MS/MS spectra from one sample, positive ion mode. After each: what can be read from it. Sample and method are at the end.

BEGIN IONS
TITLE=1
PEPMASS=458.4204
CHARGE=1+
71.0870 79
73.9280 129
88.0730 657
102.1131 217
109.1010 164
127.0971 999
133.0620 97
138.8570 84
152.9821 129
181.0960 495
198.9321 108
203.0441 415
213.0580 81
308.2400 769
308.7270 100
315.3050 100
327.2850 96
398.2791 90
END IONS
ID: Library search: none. Formula: undetermined. Eluted at 45.9 min.

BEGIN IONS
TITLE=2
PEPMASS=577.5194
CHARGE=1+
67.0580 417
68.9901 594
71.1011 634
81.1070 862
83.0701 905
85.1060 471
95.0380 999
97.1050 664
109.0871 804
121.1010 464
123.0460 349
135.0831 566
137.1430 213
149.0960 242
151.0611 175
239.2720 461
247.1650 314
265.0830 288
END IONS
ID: Ion formula probably C37H69O4+. Eluted at 45.9 min.

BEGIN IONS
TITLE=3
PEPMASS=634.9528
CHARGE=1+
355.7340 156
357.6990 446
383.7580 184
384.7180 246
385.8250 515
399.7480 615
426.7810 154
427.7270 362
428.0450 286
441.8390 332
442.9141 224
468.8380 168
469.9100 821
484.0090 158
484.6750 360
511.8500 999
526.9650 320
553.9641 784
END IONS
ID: Reads as inorganic or metal-containing ion. Estimated probability 0.65. Eluted at 45.9 min.

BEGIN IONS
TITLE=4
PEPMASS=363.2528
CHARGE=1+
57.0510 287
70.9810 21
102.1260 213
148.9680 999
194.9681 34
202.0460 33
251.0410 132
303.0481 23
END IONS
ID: Composition C22H35O4+; not identified further. A better scan would help confirm this. Some main peaks are unassigned, so the spectrum may be mixed. Eluted at 45.9 min.

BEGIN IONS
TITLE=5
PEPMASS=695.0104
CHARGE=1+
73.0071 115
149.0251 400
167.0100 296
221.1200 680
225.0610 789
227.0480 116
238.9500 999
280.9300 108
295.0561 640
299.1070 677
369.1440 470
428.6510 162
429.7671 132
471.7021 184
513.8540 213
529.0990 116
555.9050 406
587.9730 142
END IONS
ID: Reads as inorganic or metal-containing ion. A better scan would help confirm this. Estimated probability 0.76. Eluted at 45.9 min.

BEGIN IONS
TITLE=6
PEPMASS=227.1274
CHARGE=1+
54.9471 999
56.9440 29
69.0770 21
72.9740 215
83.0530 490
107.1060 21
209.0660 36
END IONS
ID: Ion formula probably C12H19O4+. A better scan would help confirm this. Some main peaks are unassigned, so the spectrum may be mixed. Eluted at 46.0 min.

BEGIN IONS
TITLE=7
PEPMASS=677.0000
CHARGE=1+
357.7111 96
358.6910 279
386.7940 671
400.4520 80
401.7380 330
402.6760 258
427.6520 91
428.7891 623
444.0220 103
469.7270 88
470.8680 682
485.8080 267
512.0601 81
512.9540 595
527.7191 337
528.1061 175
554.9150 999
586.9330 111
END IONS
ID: Reads as inorganic or metal-containing ion. Estimated probability 0.65. Eluted at 46.0 min.

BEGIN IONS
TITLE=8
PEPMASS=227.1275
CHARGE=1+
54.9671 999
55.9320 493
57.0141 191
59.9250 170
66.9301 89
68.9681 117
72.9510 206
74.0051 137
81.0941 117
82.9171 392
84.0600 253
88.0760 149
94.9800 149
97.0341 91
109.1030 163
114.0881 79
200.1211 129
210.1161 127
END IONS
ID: Composition C12H19O4+; not identified further. A better scan would help confirm this. Some main peaks are unassigned, so the spectrum may be mixed. Eluted at 46.0 min.

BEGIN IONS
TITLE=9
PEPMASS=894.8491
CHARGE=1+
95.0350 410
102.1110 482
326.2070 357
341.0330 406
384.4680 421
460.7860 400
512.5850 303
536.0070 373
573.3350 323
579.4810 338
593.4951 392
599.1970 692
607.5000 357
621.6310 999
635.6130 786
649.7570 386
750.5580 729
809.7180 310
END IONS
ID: Ion formula probably C56H112NO6+. Some main peaks are unassigned, so the spectrum may be mixed. Eluted at 46.0 min.

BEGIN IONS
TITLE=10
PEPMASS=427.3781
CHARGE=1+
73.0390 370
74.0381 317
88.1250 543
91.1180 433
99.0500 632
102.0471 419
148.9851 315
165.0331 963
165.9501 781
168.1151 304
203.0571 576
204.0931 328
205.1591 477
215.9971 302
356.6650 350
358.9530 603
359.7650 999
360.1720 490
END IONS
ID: Composition C26H51O4+; not identified further. A better scan would help confirm this. Some main peaks are unassigned, so the spectrum may be mixed. Eluted at 46.0 min.

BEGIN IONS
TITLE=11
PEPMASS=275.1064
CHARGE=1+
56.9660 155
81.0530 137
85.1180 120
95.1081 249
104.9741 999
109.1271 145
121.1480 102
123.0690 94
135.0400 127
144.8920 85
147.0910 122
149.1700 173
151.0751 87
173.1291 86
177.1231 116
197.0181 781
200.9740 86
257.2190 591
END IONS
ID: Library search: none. Formula: undetermined. Eluted at 46.0 min.

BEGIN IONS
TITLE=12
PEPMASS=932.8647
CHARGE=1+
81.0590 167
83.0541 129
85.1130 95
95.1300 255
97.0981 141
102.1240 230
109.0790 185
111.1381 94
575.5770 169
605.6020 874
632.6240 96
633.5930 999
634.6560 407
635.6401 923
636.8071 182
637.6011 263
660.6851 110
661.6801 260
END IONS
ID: Ion formula probably C59H114NO6+. Eluted at 46.0 min.

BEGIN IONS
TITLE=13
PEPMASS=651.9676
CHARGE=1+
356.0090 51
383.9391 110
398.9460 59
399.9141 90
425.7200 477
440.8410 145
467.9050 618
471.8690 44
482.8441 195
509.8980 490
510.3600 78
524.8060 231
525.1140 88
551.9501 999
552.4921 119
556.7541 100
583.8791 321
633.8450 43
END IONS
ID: Reads as inorganic or metal-containing ion. Estimated probability 0.65. Eluted at 46.0 min.

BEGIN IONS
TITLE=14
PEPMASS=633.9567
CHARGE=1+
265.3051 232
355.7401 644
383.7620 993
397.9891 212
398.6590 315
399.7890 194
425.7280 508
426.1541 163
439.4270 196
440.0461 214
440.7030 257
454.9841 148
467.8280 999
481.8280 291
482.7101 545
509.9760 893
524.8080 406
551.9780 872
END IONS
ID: Reads as inorganic or metal-containing ion. Estimated probability 0.65. Eluted at 46.0 min.

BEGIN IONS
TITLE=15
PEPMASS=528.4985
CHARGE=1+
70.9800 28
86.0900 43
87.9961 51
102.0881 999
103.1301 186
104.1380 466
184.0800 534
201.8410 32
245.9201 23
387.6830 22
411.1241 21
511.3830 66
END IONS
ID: Ion formula probably C32H66NO4+. Some main peaks are unassigned, so the spectrum may be mixed. Eluted at 46.0 min.

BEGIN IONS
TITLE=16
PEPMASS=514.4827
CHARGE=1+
88.0760 999 C4H10NO+
121.0411 22
312.0561 25
357.9960 36
372.0150 22
385.9880 60
399.6990 59
400.1130 20
451.4231 32
459.3121 22
497.3651 32
END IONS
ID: Ion formula probably C31H64NO4+. Estimated probability 0.64. Eluted at 46.0 min.

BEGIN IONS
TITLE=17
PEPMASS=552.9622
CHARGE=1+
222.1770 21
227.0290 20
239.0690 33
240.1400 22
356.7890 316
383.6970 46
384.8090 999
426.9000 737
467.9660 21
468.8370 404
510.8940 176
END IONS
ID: Reads as inorganic or metal-containing ion. Estimated probability 0.65. Eluted at 46.0 min.

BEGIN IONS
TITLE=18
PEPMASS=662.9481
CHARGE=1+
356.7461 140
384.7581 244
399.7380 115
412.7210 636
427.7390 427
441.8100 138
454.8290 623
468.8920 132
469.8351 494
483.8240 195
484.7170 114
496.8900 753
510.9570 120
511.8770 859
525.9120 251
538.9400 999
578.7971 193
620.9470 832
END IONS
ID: Reads as inorganic or metal-containing ion. Estimated probability 0.65. Eluted at 46.0 min.

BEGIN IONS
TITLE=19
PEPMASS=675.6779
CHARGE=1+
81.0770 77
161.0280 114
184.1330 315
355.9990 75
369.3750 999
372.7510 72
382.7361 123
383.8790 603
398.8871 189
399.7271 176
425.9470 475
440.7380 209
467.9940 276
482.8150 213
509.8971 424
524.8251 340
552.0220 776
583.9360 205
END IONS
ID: Reads as inorganic or metal-containing ion. A better scan would help confirm this. Estimated probability 0.78. Eluted at 46.0 min.

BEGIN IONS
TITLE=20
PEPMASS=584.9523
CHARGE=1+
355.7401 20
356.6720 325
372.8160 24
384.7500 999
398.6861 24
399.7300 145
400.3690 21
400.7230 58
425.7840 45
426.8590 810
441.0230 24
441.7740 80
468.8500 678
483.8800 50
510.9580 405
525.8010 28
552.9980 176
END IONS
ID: Reads as inorganic or metal-containing ion. Estimated probability 0.65. Eluted at 46.0 min.

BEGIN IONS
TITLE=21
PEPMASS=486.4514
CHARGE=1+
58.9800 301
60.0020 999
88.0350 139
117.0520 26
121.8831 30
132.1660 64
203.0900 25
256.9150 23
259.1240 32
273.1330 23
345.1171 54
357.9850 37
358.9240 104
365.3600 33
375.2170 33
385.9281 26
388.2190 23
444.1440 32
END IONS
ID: Ion formula probably C29H60NO4+. A better scan would help confirm this. Some main peaks are unassigned, so the spectrum may be mixed. Eluted at 46.0 min.

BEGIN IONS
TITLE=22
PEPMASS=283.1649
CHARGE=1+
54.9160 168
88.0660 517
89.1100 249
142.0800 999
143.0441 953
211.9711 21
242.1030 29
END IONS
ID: Ion formula probably C14H23N2O4+. A better scan would help confirm this. Some main peaks are unassigned, so the spectrum may be mixed. Eluted at 46.0 min.

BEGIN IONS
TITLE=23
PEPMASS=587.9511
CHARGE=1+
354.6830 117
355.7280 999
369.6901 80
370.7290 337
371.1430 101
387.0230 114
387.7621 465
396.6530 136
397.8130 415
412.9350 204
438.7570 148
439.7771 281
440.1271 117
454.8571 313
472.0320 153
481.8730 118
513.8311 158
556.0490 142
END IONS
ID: Reads as inorganic or metal-containing ion. Estimated probability 0.65. Eluted at 46.0 min.

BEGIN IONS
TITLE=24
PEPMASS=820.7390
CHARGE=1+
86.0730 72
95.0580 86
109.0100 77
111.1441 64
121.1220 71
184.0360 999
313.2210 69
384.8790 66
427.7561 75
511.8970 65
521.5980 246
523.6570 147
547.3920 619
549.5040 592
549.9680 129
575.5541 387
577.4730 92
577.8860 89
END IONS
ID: Ion formula probably C51H98NO6+. Eluted at 46.0 min.

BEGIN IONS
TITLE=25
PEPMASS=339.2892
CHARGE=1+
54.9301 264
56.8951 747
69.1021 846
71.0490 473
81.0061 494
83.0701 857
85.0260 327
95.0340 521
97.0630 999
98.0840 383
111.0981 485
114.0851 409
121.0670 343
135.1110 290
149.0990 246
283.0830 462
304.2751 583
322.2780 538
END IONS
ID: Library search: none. Formula: undetermined. Eluted at 46.0 min.

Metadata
Organism or sample type: Homo sapiens
Instrument: Orbitrap Eclipse
Preparation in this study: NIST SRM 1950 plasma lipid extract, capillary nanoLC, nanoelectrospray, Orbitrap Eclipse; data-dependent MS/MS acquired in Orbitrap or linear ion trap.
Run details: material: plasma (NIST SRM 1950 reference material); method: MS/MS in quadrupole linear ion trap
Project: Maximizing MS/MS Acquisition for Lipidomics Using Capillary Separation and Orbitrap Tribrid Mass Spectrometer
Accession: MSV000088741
